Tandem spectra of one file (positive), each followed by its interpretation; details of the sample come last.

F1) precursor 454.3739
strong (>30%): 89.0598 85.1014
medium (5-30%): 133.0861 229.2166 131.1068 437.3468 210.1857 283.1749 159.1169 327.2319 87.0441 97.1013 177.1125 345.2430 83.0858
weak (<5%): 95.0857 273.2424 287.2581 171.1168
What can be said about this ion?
[M+NH4]+ of C23H48O7; a weak lead is CCCCCCCCCCCOCCOCCOCCOCCOCCOCCO or something close to it. Likely class: Organooxygen compounds. RT = 10.4 min.
Peaks:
83.0858 C6H11+
85.1014 C6H13+
87.0441 C4H7O2+
89.0598 C4H9O2+
95.0857 C7H11+
97.1013 C7H13+
131.1068 C7H15O2+
159.1169 C12H15+
171.1168 C13H15+
177.1125 C8H17O4+
210.1857 C13H24NO+
229.2166 C14H29O2+
283.1749 C12H27O7+ (loss of C11H25N)
437.3468 C23H49O7+ (loss of NH3)

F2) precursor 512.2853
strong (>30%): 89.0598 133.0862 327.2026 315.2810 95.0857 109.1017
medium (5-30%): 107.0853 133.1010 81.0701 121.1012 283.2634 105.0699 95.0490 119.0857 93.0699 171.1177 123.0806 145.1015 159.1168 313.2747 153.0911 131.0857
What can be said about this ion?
Ion C26H42NO9+, likely [M+NH4]+ of C26H38O9; structure open. This scan alone may not settle the call. RT = 10.4 min.
Peaks:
81.0701 C6H9+
89.0598 C4H9O2+
93.0699 C7H9+
95.0490 C6H7O+
95.0857 C7H11+
105.0699 C8H9+
107.0853 C8H11+
109.1017 C8H13+
119.0857 C9H11+
121.1012 C9H13+
123.0806 C8H11O+
131.0857 C10H11+
153.0911 C9H13O2+
159.1168 C12H15+
171.1177 C13H15+
283.2634 C18H35O2+
313.2747 C19H37O3+ (loss of C7H5NO6)
327.2026 C14H31O8+ (loss of C12H11NO)

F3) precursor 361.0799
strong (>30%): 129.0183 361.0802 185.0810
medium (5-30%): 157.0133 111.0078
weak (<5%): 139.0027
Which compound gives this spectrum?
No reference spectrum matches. Ranked ion formulas (unconfirmed): C14H18ClN2O7+ 0.29. Low-mass fragments fit 157.0133 C6H5O5+, 129.0183 C5H5O4+, 111.0078 C5H3O3+. RT = 10.4 min

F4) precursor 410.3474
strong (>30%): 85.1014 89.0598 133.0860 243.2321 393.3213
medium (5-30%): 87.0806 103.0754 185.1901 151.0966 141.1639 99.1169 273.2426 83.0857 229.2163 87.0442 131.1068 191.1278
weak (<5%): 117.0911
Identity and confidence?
[M+NH4]+ of C21H44O6; a weak lead is 2-[2-[2-[2-(2-undecoxyethoxy)ethoxy]ethoxy]ethoxy]ethanol, CCCCCCCCCCCOCCOCCOCCOCCOCCO or something close to it. RT = 10.5 min.
Peaks:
83.0857 C6H11+
85.1014 C6H13+
87.0442 C4H7O2+
87.0806 C5H11O+
99.1169 C7H15+
103.0754 C5H11O2+
117.0911 C6H13O2+
131.1068 C7H15O2+
141.1639 C10H21+
151.0966 C6H15O4+
185.1901 C12H25O+
191.1278 C9H19O4+
393.3213 C21H45O6+ (loss of NH3)

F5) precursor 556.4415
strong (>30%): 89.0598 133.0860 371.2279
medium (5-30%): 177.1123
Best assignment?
[M+NH4]+ of C28H58O9; probably Octaethylene glycol monododecyl ether, CCCCCCCCCCCCOCCOCCOCCOCCOCCOCCOCCOCCO or a near isomer. Likely class: Organooxygen compounds. RT = 10.5 min.
Possible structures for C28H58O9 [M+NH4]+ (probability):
Octaethylene glycol monododecyl ether, CCCCCCCCCCCCOCCOCCOCCOCCOCCOCCOCCOCCO, p=74%
something else, p=26%
Peaks:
89.0598 C4H9O2+
177.1123 C8H17O4+
371.2279 C16H35O9+ (loss of C12H27N)

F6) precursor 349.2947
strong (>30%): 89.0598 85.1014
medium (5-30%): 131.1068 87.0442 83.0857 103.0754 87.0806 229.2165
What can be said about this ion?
Ion C19H41O5+, likely [M+H]+ of C19H40O5; structure open. Likely class: Organooxygen compounds. RT = 10.5 min.
Possible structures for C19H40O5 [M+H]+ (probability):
CCCCCCCCCCOCCOCCOCCOCC(C)O (in silico), p=8%
CCCCCCCCCCOCC(C)OCCOCCOCCO (in silico), p=3%
CCCCCCCCCCOCCOCCOCCOCCCO (in silico), p=3%
something else, p=86%
Peaks:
83.0857 C6H11+
85.1014 C6H13+
87.0442 C4H7O2+
87.0806 C5H11O+
103.0754 C5H11O2+
131.1068 C7H15O2+
229.2165 C14H29O2+ (loss of C5H12O3)

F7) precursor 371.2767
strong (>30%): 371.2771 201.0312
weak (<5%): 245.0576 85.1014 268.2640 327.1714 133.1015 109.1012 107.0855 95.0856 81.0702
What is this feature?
Ion formula C19H40NaO5+; adduct and structure open. This ion alone may not settle the call. RT = 10.5 min

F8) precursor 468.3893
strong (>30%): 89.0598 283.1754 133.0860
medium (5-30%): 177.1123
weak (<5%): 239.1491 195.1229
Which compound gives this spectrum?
Ion C24H54NO7+, likely [M+NH4]+ of C24H50O7; structure open. Likely class: Organooxygen compounds. RT = 10.5 min.
Possible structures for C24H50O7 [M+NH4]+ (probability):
Hexaethylene glycol monododecyl ether, CCCCCCCCCCCCOCCOCCOCCOCCOCCOCCO, p=29%
CCCCCCCCCCC(C)OCCOCCOCCOCCOCCOCCO (in silico), p=5%
something else, p=66%
Peaks:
195.1229 C8H19O5+
239.1491 C10H23O6+
283.1754 C12H27O7+ (loss of C12H27N)

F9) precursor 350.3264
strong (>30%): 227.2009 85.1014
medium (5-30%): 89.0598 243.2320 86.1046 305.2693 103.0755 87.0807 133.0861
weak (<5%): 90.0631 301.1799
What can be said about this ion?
Ion formula C19H44NO4+; adduct and structure open. This scan alone may not settle the call. Much of the strong signal is not assigned to this ion. RT = 10.5 min

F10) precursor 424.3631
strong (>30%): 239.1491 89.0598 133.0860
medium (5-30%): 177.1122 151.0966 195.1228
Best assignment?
[M+NH4]+ of C22H46O6; probably Laureth-5, CCCCCCCCCCCCOCCOCCOCCOCCOCCO or a near isomer. RT = 10.5 min.
Possible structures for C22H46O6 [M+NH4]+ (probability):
Laureth-5, CCCCCCCCCCCCOCCOCCOCCOCCOCCO, p=49%
CCCCCCCCCCC(C)OCCOCCOCCOCCOCCO, p=17%
CCCCCCCCCC(CC)OCCOCCOCCOCCOCCO, p=9%
CCCCCCCC(CCCC)OCCOCCOCCOCCOCCO, p=4%
something else, p=21%
Peaks:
151.0966 C6H15O4+
195.1228 C8H19O5+
239.1491 C10H23O6+ (loss of C12H27N)

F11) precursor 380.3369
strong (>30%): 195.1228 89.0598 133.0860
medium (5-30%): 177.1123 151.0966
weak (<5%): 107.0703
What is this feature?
[M+NH4]+ of C20H42O5; a weak lead is 3,6,9,12-Tetraoxatetracosan-1-ol, CCCCCCCCCCCCOCCOCCOCCOCCO or something close to it. Likely class: Organooxygen compounds. RT = 10.5 min.
Possible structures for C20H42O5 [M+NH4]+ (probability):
3,6,9,12-Tetraoxatetracosan-1-ol, CCCCCCCCCCCCOCCOCCOCCOCCO, p=69%
2-[2-[2-(2-dodecan-2-yloxyethoxy)ethoxy]ethoxy]ethanol, CCCCCCCCCCC(C)OCCOCCOCCOCCO, p=9%
2-[2-[2-(2-dodecan-3-yloxyethoxy)ethoxy]ethoxy]ethanol, CCCCCCCCCC(CC)OCCOCCOCCOCCO, p=6%
something else, p=16%
Peaks:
107.0703 C4H11O3+
151.0966 C6H15O4+
195.1228 C8H19O5+ (loss of C12H27N)

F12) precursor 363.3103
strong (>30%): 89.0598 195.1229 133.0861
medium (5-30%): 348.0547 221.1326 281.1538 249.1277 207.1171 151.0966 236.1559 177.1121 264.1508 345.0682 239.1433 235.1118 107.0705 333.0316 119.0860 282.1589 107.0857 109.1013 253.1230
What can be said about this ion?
Ion C20H43O5+, likely [M+H]+ of C20H42O5; structure open. Likely class: Organooxygen compounds. RT = 10.5 min.
Possible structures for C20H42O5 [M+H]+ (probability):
3,6,9,12-Tetraoxatetracosan-1-ol, CCCCCCCCCCCCOCCOCCOCCOCCO, p=31%
something else, p=69%
Peaks:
107.0705 C4H11O3+
107.0857 C8H11+
109.1013 C8H13+
119.0860 C9H11+
151.0966 C6H15O4+
195.1229 C8H19O5+ (loss of C12H24)

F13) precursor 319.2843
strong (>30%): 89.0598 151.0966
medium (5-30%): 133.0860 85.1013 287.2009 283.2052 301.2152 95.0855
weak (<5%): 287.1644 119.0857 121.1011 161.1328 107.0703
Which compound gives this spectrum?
[M+H]+ of C18H38O4; a weak lead is Triethylene Glycol Monododecyl Ether, CCCCCCCCCCCCOCCOCCOCCO or something close to it. RT = 10.5 min.
Possible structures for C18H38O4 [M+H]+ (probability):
Triethylene Glycol Monododecyl Ether, CCCCCCCCCCCCOCCOCCOCCO, p=59%
something else, p=41%
Peaks:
85.1013 C6H13+
95.0855 C7H11+
107.0703 C4H11O3+
119.0857 C9H11+
121.1011 C9H13+ (loss of C9H26O4)
151.0966 C6H15O4+ (loss of C12H24)
161.1328 C12H17+ (loss of C6H22O4)

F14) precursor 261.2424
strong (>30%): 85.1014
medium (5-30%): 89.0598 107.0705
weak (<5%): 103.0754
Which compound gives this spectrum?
Ion C15H33O3+, likely [M+H]+ of C15H32O3; structure open. RT = 10.5 min.
Possible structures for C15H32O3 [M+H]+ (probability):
CCCCCCCCCCOCCOCC(C)O (in silico), p=12%
something else, p=88%
Peaks:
85.1014 C6H13+ (loss of C9H20O3)
103.0754 C5H11O2+ (loss of C10H22O)
107.0705 C4H11O3+ (loss of C11H22)

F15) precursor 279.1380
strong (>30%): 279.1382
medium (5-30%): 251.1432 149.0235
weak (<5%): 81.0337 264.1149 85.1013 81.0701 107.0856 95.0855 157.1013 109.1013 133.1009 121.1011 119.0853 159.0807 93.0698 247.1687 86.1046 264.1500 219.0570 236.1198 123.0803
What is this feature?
Tentative composition C19H19O2+. RT = 10.6 min.
Peaks:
81.0337 C5H5O+ (loss of C14H14O)
81.0701 C6H9+ (loss of C13H10O2)
93.0698 C7H9+ (loss of C12H10O2)
95.0855 C7H11+ (loss of C12H8O2)
107.0856 C8H11+ (loss of C11H8O2)
109.1013 C8H13+ (loss of C11H6O2)
119.0853 C9H11+ (loss of C10H8O2)
121.1011 C9H13+ (loss of C10H6O2)
123.0803 C8H11O+ (loss of C11H8O)
157.1013 C12H13+ (loss of C7H6O2)
159.0807 C11H11O+ (loss of C8H8O)
251.1432 C18H19O+ (loss of CO)
264.1149 C18H16O2+•
279.1382 C19H19O2+ precursor

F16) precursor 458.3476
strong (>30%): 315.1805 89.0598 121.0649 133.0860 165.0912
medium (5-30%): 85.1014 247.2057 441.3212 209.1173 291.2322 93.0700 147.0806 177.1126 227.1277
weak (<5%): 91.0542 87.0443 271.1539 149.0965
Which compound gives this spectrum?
[M+NH4]+ of C25H44O6; a weak lead is CCCCCCCCCc1ccc(OCCOCCOCCOCCOCCO)cc1 or something close to it. Likely class: Benzene and substituted derivatives. RT = 10.6 min.
Possible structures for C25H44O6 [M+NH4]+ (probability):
CCCCCCC(C)(C)c1ccc(OCCOCCOCCOCCOCCO)cc1, p=28%
CCCCCCCCCc1ccc(OCCOCCOCCOCCOCCO)cc1, p=14%
something else, p=58%
Peaks:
85.1014 C6H13+
87.0443 C4H7O2+
91.0542 C7H7+
93.0700 C7H9+
121.0649 C8H9O+
147.0806 C10H11O+
149.0965 C10H13O+
165.0912 C10H13O2+
209.1173 C12H17O3+
227.1277 C12H19O4+
247.2057 C17H27O+
271.1539 C14H23O5+ (loss of C11H25NO)
315.1805 C16H27O6+ (loss of C9H21N)
441.3212 C25H45O6+ (loss of NH3)

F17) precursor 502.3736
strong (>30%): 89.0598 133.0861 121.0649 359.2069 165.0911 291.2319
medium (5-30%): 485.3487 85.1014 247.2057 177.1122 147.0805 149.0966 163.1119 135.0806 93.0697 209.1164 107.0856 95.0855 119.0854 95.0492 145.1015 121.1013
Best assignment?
[M+NH4]+ of C27H48O7; a weak lead is CCCCCCCCCc1ccc(OCCOCCOCCOCCOCCOCCO)cc1 or something close to it. RT = 10.6 min.
Possible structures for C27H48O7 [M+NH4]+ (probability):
CCCCCCC(C)(C)c1ccc(OCCOCCOCCOCCOCCOCCO)cc1, p=21%
CCCCCCCCCc1ccc(OCCOCCOCCOCCOCCOCCO)cc1, p=14%
something else, p=65%
Peaks:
85.1014 C6H13+
93.0697 C7H9+
95.0492 C6H7O+
95.0855 C7H11+
107.0856 C8H11+
119.0854 C9H11+
121.0649 C8H9O+
121.1013 C9H13+
135.0806 C9H11O+
147.0805 C10H11O+
149.0966 C10H13O+
163.1119 C11H15O+
165.0911 C10H13O2+
247.2057 C17H27O+
359.2069 C18H31O7+ (loss of C9H21N)
485.3487 C27H49O7+ (loss of NH3)

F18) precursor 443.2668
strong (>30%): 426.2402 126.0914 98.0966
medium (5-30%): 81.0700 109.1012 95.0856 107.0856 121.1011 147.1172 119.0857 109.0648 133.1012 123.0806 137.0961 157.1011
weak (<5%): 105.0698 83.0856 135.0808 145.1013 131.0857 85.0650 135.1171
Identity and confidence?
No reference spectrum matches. Ranked ion formulas (unconfirmed): C24H35N4O4+ 0.47; C27H36N2NaO2+ 0.31; C23H40ClN2O4+ 0.08. Neutral losses: NH3 to 426.2402. Low-mass fragments fit 157.1011 C12H13+, 147.1172 C11H15+, 137.0961 C9H13O+, 126.0914 C7H12NO+, 123.0806 C8H11O+, 121.1011 C9H13+, 119.0857 C9H11+, 109.1012 C8H13+, 109.0648 C7H9O+, 107.0856 C8H11+, 98.0966 C6H12N+, 95.0856 C7H11+, 81.0700 C6H9+. RT = 10.7 min

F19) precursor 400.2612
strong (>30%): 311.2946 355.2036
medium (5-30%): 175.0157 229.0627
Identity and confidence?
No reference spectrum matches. Ranked ion formulas (unconfirmed): C21H39NO4P+ 0.80. Assuming C21H39NO4P+: fragment formulas: 355.2036 C19H32O4P+, 229.0627 C10H14O4P+, 175.0157 C6H8O4P+. Neutral losses: C2H7N to 355.2036. RT = 10.7 min

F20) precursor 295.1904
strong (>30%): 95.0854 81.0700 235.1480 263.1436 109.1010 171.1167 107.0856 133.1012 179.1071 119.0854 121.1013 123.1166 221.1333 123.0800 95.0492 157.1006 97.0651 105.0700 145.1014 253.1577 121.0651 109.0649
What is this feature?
Ion C17H27O4+, likely [M+H]+ of C17H26O4; structure open. RT = 10.7 min.
Peaks:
81.0700 C6H9+
95.0492 C6H7O+
95.0854 C7H11+
97.0651 C6H9O+ (loss of C11H18O3)
105.0700 C8H9+ (loss of C9H18O4)
107.0856 C8H11+ (loss of C9H16O4)
109.0649 C7H9O+ (loss of C10H18O3)
109.1010 C8H13+ (loss of C9H14O4)
119.0854 C9H11+ (loss of C8H16O4)
121.0651 C8H9O+ (loss of C9H18O3)
121.1013 C9H13+ (loss of C8H14O4)
123.0800 C8H11O+ (loss of C9H16O3)
123.1166 C9H15+ (loss of C8H12O4)
157.1006 C12H13+ (loss of C5H14O4)
179.1071 C11H15O2+ (loss of C6H12O2)

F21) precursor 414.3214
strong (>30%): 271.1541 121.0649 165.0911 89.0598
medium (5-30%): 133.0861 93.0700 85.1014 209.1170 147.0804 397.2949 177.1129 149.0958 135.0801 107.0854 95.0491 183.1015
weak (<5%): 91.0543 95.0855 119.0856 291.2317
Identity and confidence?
Ion C23H44NO5+, likely [M+NH4]+ of C23H40O5; structure open. RT = 10.7 min.
Possible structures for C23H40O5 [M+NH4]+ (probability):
CCCCCCC(C)(C)c1ccc(OCCOCCOCCOCCO)cc1, p=30%
something else, p=70%
Peaks:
85.1014 C6H13+
91.0543 C7H7+
93.0700 C7H9+
95.0491 C6H7O+
95.0855 C7H11+
107.0854 C8H11+
119.0856 C9H11+
121.0649 C8H9O+
135.0801 C9H11O+
147.0804 C10H11O+
149.0958 C10H13O+
165.0911 C10H13O2+
183.1015 C10H15O3+
209.1170 C12H17O3+
271.1541 C14H23O5+ (loss of C9H21N)
397.2949 C23H41O5+ (loss of NH3)

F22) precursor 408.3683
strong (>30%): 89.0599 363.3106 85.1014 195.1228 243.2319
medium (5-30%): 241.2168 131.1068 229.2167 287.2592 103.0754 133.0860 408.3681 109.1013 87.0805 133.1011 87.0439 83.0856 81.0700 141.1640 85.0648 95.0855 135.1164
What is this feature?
Tentative composition C22H50NO5+. RT = 10.7 min.
Possible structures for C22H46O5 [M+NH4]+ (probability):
1-[2-[2-[2-(2-ethoxyethoxy)ethoxy]ethoxy]ethoxy]dodecane, CCCCCCCCCCCCOCCOCCOCCOCCOCC, p=9%
2-[2-[2-(2-tetradecoxyethoxy)ethoxy]ethoxy]ethanol, CCCCCCCCCCCCCCOCCOCCOCCOCCO, p=5%
something else, p=86%
Peaks:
81.0700 C6H9+
83.0856 C6H11+
85.0648 C5H9O+
85.1014 C6H13+
87.0439 C4H7O2+
87.0805 C5H11O+
95.0855 C7H11+
103.0754 C5H11O2+
109.1013 C8H13+
131.1068 C7H15O2+
135.1164 C10H15+
141.1640 C10H21+
195.1228 C8H19O5+
363.3106 C20H43O5+ (loss of C2H7N)
408.3681 C22H50NO5+ precursor

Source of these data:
Source given for the study: Ocean Environmental Samples
Instrument: Q Exactive
This injection: method: Q Exactive
Study: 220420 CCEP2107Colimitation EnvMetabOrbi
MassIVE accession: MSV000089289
